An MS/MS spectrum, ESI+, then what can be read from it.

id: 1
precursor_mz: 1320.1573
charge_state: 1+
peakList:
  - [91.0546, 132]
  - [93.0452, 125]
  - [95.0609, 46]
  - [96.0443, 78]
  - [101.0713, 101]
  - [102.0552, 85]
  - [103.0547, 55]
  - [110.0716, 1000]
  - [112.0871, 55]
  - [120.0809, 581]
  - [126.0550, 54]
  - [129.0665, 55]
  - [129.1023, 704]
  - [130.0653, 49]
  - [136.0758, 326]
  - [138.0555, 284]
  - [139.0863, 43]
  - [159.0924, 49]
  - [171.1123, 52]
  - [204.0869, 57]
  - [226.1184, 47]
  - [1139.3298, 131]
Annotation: By mass alone: 138.0555 C7H8NO2+, 129.0665 C5H9N2O2+, 120.0809 C8H10N+, 112.0871 C5H10N3+, 110.0716 C5H8N3+, 103.0547 C8H7+, 102.0552 C4H8NO2+, 101.0713 C4H9N2O+, 93.0452 C5H5N2+, 91.0546 C7H7+. Commonly read as 120.0809 (phenylalanine immonium), 110.0716 (histidine immonium), though other structures fit. Elutes at 6.1 min.

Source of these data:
Organism or sample type: Mus musculus
Acquired on: Q Exactive
Study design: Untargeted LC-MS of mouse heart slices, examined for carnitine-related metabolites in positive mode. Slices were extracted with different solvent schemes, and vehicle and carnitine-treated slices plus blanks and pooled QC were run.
Material: heart slices
Extract: methanol-water (1:1)
Method: C8 column, positive mode, Q Exactive
Latitude and longitude as deposited: 35.19 N, 97.44 W
Title: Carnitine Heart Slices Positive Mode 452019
